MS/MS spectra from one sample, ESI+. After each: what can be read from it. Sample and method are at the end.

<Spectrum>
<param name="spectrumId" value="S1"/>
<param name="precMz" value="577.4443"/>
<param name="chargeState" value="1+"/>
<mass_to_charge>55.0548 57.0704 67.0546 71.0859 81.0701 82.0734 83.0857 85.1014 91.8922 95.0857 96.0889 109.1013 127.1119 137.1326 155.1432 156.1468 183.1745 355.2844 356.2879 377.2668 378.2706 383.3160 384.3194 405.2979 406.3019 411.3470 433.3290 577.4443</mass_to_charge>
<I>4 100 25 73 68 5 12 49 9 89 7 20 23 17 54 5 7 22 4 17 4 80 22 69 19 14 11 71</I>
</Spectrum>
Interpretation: Ion formula probably C33H62NaO6+. Retention 6.6 min.
Fragment ions: 577.4443 C33H62NaO6+ precursor; 433.3290 C25H46NaO4+; 411.3470 C25H47O4+; 405.2979 C23H42NaO4+; 383.3160 C23H43O4+; 377.2668 C21H38NaO4+; 355.2844 C21H39O4+; 183.1745 C12H23O+; 155.1432 C10H19O+; 137.1326 C10H17+; 127.1119 C8H15O+; 109.1013 C8H13+; 95.0857 C7H11+; 85.1014 C6H13+; 83.0857 C6H11+; 81.0701 C6H9+; 71.0859 C5H11+; 67.0546 C5H7+; 57.0704 C4H9+; 55.0548 C4H7+

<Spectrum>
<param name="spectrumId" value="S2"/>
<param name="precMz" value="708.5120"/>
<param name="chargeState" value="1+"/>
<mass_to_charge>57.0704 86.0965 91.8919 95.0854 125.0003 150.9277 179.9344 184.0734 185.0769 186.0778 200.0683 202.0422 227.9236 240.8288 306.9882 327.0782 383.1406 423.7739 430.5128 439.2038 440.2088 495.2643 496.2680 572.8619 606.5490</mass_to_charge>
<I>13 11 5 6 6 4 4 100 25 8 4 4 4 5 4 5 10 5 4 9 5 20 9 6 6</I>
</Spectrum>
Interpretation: Fragments with one fitting formula: 95.0854 C7H11+, 86.0965 C5H12N+, 57.0704 C4H9+. Formula: undetermined. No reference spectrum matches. Retention 6.6 min.

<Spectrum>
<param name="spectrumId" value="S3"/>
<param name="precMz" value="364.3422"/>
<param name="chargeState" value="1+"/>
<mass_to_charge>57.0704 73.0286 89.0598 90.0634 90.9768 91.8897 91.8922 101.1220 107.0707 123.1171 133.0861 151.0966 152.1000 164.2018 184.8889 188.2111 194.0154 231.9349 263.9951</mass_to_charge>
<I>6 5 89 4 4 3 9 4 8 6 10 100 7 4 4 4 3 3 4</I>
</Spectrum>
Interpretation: Tentatively 2-[2-(2-tetradecoxyethoxy)ethoxy]ethanol, CCCCCCCCCCCCCCOCCOCCOCCO or a related isomer (C20H42O4, [M+NH4]+). Likely class: Organooxygen compounds. Retention 6.6 min.
Candidates for C20H42O4 [M+NH4]+, with the chance of each: 2-[2-(2-tetradecoxyethoxy)ethoxy]ethanol, CCCCCCCCCCCCCCOCCOCCOCCO (0.51); 2-[2-(2-tetradecan-2-yloxyethoxy)ethoxy]ethanol, CCCCCCCCCCCCC(C)OCCOCCOCCO (0.05); none of these (0.44)
Fragment ions: 151.0966 C6H15O4+; 123.1171 C9H15+; 107.0707 C4H11O3+; 73.0286 C3H5O2+; 57.0704 C4H9+

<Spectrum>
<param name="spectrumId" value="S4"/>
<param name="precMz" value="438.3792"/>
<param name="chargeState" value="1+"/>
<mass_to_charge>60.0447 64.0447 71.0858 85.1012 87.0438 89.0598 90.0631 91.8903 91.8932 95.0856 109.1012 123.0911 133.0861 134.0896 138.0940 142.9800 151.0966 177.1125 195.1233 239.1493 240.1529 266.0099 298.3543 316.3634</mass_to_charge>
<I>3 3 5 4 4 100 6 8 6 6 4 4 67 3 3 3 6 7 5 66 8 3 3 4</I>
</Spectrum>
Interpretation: Likely formula C23H48O6 ([M+NH4]+, ion C23H52NO6+). Likely class: Organooxygen compounds. Retention 6.6 min.
Candidates for C23H48O6 [M+NH4]+, with the chance of each: 2-[2-[2-[2-(2-tridecoxyethoxy)ethoxy]ethoxy]ethoxy]ethanol, CCCCCCCCCCCCCOCCOCCOCCOCCOCCO (0.13); CCCCCCCCCCCC(C)OCCOCCOCCOCCOCCO (in silico) (0.08); CCCCCCCC(CCCCC)OCCOCCOCCOCCOCCO (0.03); none of these (0.76)
Fragment ions: 239.1493 C10H23O6+; 195.1233 C8H19O5+; 151.0966 C6H15O4+; 95.0856 C7H11+; 87.0438 C4H7O2+; 71.0858 C5H11+

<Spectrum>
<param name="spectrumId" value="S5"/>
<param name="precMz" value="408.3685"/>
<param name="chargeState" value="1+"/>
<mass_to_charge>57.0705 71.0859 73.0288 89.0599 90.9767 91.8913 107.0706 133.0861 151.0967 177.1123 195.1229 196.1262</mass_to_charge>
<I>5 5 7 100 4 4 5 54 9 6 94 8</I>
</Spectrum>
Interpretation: Tentatively 2-[2-[2-(2-tetradecoxyethoxy)ethoxy]ethoxy]ethanol, CCCCCCCCCCCCCCOCCOCCOCCOCCO or a related isomer (C22H46O5, [M+NH4]+). Likely class: Organooxygen compounds. Retention 6.4 min.
Candidates for C22H46O5 [M+NH4]+, with the chance of each: 2-[2-[2-(2-tetradecoxyethoxy)ethoxy]ethoxy]ethanol, CCCCCCCCCCCCCCOCCOCCOCCOCCO (0.63); none of these (0.37)
Fragment ions: 195.1229 C8H19O5+; 151.0967 C6H15O4+; 107.0706 C4H11O3+; 73.0288 C3H5O2+; 71.0859 C5H11+; 57.0705 C4H9+

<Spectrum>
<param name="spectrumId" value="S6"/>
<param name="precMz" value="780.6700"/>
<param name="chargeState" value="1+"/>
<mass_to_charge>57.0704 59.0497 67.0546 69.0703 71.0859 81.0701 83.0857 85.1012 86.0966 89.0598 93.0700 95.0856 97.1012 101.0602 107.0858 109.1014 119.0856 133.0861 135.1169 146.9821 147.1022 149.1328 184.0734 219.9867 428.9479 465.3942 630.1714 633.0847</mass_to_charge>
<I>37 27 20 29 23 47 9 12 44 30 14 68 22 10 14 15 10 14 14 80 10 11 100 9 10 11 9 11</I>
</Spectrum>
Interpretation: Fragments with one fitting formula: 149.1328 C11H17+, 147.1022 C7H15O3+, 135.1169 C10H15+, 133.0861 C6H13O3+, 119.0856 C9H11+, 109.1014 C8H13+, 107.0858 C8H11+, 101.0602 C5H9O2+, 97.1012 C7H13+, 95.0856 C7H11+, 93.0700 C7H9+, 89.0598 C4H9O2+, 86.0966 C5H12N+, 85.1012 C6H13+, 83.0857 C6H11+, 81.0701 C6H9+, 71.0859 C5H11+, 69.0703 C5H9+, 67.0546 C5H7+, 59.0497 C3H7O+, 57.0704 C4H9+. Commonly read as 89.0598 (polyethylene glycol unit), though other structures fit. Formula: undetermined. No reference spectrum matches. Retention 6.6 min.

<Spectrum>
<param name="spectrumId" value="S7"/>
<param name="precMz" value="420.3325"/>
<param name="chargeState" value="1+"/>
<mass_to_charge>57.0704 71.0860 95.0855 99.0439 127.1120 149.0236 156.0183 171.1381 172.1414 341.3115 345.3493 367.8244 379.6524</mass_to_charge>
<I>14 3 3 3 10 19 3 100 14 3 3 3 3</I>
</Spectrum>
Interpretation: Likely Triethylene glycol bis(2-ethylhexanoate), CCCCC(CC)C(=O)OCCOCCOCCOC(=O)C(CC)CCCC (C22H42O6, [M+NH4]+). Retention 6.5 min.
Candidates for C22H42O6 [M+NH4]+, with the chance of each: Triethylene glycol bis(2-ethylhexanoate), CCCCC(CC)C(=O)OCCOCCOCCOC(=O)C(CC)CCCC (0.83); none of these (0.17)
Fragment ions: 171.1381 C10H19O2+ (*CCOC(=O)C(CC)CCCC); 127.1120 C8H15O+ (*C(=O)C(CC)CCCC); 57.0704 C4H9+ (*CCCC)

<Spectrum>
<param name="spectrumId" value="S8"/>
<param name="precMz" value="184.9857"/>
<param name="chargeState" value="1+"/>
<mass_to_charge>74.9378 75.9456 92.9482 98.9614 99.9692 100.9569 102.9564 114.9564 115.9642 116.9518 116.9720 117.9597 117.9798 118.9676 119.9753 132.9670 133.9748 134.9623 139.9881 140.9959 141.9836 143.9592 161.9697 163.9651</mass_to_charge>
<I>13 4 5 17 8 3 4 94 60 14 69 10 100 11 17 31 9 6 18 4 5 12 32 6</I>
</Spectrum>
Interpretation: Reads as inorganic or metal-containing ion. Retention 6.3 min.

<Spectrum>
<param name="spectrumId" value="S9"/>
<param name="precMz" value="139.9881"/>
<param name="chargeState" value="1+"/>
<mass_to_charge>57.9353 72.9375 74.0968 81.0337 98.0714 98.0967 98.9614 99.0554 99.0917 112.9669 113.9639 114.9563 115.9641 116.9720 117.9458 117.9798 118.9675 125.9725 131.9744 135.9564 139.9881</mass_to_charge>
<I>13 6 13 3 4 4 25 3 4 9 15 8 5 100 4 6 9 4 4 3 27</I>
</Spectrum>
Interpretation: Reads as inorganic or metal-containing ion. Retention 6.5 min.

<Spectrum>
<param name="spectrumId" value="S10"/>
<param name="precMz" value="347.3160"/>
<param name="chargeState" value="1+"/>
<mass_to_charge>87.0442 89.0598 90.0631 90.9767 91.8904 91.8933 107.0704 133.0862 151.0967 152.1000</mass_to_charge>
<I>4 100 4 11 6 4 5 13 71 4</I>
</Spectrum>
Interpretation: Likely 2-[2-(2-tetradecoxyethoxy)ethoxy]ethanol, CCCCCCCCCCCCCCOCCOCCOCCO or a close isomer (C20H42O4, [M+H]+). Likely class: Organooxygen compounds. Retention 6.4 min.
Candidates for C20H42O4 [M+H]+, with the chance of each: 2-[2-(2-tetradecoxyethoxy)ethoxy]ethanol, CCCCCCCCCCCCCCOCCOCCOCCO (0.74); none of these (0.26)
Fragment ions: 151.0967 C6H15O4+; 107.0704 C4H11O3+

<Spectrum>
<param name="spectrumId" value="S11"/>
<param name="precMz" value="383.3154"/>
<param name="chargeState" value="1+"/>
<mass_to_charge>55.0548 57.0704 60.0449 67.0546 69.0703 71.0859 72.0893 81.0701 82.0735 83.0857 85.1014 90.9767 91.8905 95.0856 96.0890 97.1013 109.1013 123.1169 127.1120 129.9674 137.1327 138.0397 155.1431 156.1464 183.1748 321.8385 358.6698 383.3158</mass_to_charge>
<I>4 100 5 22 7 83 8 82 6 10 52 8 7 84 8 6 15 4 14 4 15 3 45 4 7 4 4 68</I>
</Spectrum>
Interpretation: Likely formula C23H44O5 ([M+H-H2O]+, ion C23H43O4+). Likely class: Glycerolipids. Retention 6.6 min.
Fragment ions: 383.3158 C23H43O4+ precursor; 183.1748 C12H23O+; 155.1431 C10H19O+; 137.1327 C10H17+; 127.1120 C8H15O+; 123.1169 C9H15+; 109.1013 C8H13+; 97.1013 C7H13+; 95.0856 C7H11+; 85.1014 C6H13+; 83.0857 C6H11+; 81.0701 C6H9+; 71.0859 C5H11+; 69.0703 C5H9+; 67.0546 C5H7+; 57.0704 C4H9+; 55.0548 C4H7+

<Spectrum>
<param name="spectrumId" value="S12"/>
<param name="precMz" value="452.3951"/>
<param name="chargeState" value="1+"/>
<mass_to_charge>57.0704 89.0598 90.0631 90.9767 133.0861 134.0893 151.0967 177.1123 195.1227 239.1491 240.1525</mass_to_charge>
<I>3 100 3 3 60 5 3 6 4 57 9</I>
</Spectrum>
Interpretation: Likely CCCCCCCCCCCCCCOCCOCCOCCOCCOCCO or a close isomer (C24H50O6, [M+NH4]+). Likely class: Organooxygen compounds. Retention 6.4 min.
Candidates for C24H50O6 [M+NH4]+, with the chance of each: CCCCCCCCCCCCCCOCCOCCOCCOCCOCCO (0.74); none of these (0.26)
Fragment ions: 239.1491 C10H23O6+

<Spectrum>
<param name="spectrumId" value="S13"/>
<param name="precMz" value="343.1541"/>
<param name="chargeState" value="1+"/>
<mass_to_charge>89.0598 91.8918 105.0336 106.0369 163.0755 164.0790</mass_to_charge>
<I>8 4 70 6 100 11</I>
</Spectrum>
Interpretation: [M+H]+ of C20H22O5; best candidate, uncertain: Di(propylene glycol) dibenzoate, CC(COCC(C)OC(=O)c1ccccc1)OC(=O)c1ccccc1. Likely class: Benzene and substituted derivatives. Retention 6.5 min.
Candidates for C20H22O5 [M+H]+, with the chance of each: Di(propylene glycol) dibenzoate, CC(COCC(C)OC(=O)c1ccccc1)OC(=O)c1ccccc1 (0.60); 2-(2-benzoyloxypropoxy)propyl benzoate, CC(COC(=O)c1ccccc1)OCC(C)OC(=O)c1ccccc1 (0.11); 3-(3-benzoyloxypropoxy)propyl benzoate, O=C(OCCCOCCCOC(=O)c1ccccc1)c1ccccc1 (0.10); 2-(1-benzoyloxypropan-2-yloxy)propyl benzoate, CC(COC(=O)c1ccccc1)OC(C)COC(=O)c1ccccc1 (0.09); none of these (0.10)
Fragment ions: 163.0755 C10H11O2+; 105.0336 C7H5O+

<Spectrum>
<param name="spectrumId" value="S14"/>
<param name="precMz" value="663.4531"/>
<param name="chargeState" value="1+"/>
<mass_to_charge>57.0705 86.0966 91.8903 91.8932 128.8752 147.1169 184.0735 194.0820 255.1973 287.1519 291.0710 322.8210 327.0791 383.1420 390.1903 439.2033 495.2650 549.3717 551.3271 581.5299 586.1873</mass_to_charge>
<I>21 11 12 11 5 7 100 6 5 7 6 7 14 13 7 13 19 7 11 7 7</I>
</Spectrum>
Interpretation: Fragments with one fitting formula: 147.1169 C11H15+, 86.0966 C5H12N+, 57.0705 C4H9+. Formula: undetermined. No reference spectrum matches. Retention 6.4 min.

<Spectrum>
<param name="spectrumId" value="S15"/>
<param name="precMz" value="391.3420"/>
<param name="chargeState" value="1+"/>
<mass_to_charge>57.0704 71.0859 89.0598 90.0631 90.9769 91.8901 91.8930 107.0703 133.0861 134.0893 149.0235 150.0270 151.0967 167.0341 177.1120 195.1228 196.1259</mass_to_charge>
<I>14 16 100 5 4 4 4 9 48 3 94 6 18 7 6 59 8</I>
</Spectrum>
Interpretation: Tentatively 2-[2-[2-(2-tetradecoxyethoxy)ethoxy]ethoxy]ethanol, CCCCCCCCCCCCCCOCCOCCOCCOCCO or a related isomer (C22H46O5, [M+H]+). Likely class: Organooxygen compounds. Retention 6.4 min.
Candidates for C22H46O5 [M+H]+, with the chance of each: 2-[2-[2-(2-tetradecoxyethoxy)ethoxy]ethoxy]ethanol, CCCCCCCCCCCCCCOCCOCCOCCOCCO (0.65); none of these (0.35)
Fragment ions: 195.1228 C8H19O5+; 151.0967 C6H15O4+; 107.0703 C4H11O3+; 71.0859 C5H11+; 57.0704 C4H9+

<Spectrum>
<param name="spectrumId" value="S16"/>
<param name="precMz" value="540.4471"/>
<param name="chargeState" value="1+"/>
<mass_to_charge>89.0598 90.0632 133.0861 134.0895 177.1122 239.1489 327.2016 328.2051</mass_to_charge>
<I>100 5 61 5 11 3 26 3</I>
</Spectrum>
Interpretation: Tentatively CCCCCCCCCCCCCCOCCOCCOCCOCCOCCOCCOCCO or a related isomer (C28H58O8, [M+NH4]+). Likely class: Organooxygen compounds. Retention 6.3 min.
Candidates for C28H58O8 [M+NH4]+, with the chance of each: CCCCCCCCCCCCCCOCCOCCOCCOCCOCCOCCOCCO (0.60); none of these (0.40)
Fragment ions: 327.2016 C14H31O8+

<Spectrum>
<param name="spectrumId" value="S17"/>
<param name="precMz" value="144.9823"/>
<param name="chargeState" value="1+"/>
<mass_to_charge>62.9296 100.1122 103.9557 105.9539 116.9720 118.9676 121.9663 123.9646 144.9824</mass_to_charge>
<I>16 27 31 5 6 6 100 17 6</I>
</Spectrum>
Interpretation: Reads as inorganic or metal-containing ion. Retention 6.5 min.

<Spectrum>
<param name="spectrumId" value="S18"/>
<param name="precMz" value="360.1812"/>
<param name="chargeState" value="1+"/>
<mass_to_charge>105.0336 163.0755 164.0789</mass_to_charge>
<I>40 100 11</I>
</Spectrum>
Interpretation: [M+NH4]+ of C20H22O5; best candidate, uncertain: Di(propylene glycol) dibenzoate, CC(COCC(C)OC(=O)c1ccccc1)OC(=O)c1ccccc1. Likely class: Benzene and substituted derivatives. Retention 6.5 min.
Candidates for C20H22O5 [M+NH4]+, with the chance of each: Di(propylene glycol) dibenzoate, CC(COCC(C)OC(=O)c1ccccc1)OC(=O)c1ccccc1 (0.63); 2-(2-benzoyloxypropoxy)propyl benzoate, CC(COC(=O)c1ccccc1)OCC(C)OC(=O)c1ccccc1 (0.14); 2-(1-benzoyloxypropan-2-yloxy)propyl benzoate, CC(COC(=O)c1ccccc1)OC(C)COC(=O)c1ccccc1 (0.06); 3-(3-benzoyloxypropoxy)propyl benzoate, O=C(OCCCOCCCOC(=O)c1ccccc1)c1ccccc1 (0.04); none of these (0.13)
Fragment ions: 163.0755 C10H11O2+; 105.0336 C7H5O+

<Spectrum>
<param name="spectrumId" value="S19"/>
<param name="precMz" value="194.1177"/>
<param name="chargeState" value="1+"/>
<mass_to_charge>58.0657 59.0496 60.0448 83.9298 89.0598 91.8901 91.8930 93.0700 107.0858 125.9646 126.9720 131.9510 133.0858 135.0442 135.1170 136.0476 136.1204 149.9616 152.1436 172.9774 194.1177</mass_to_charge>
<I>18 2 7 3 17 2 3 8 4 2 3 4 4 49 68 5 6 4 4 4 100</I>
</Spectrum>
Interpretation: Ion formula probably C11H16NO2+. Retention 6.5 min.
Candidates, with the chance of each: (3-carboxyphenyl)methyl-trimethylazanium, C[N+](C)(C)Cc1cccc(C(=O)O)c1 as [M]+ (0.30); (4-carboxyphenyl)methyl-trimethylazanium, C[N+](C)(C)Cc1ccc(C(=O)O)cc1 as [M]+ (0.17); 1,3-Benzodioxolylbutanamine, CCC(N)Cc1ccc2c(c1)OCO2 as [M+H]+ (0.07); none of these (0.46)
Fragment ions: 194.1177 C11H16NO2+ precursor; 135.1170 C10H15+; 135.0442 C8H7O2+; 107.0858 C8H11+; 93.0700 C7H9+; 60.0448 C2H6NO+; 58.0657 C3H8N+

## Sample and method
Instrument: Q Exactive
Run type: blank
Method: C18 positive mode DDA Q Exactive
Data set: Maternal Infant Mouse Antibiotics
Keywords: antibiotics, milk
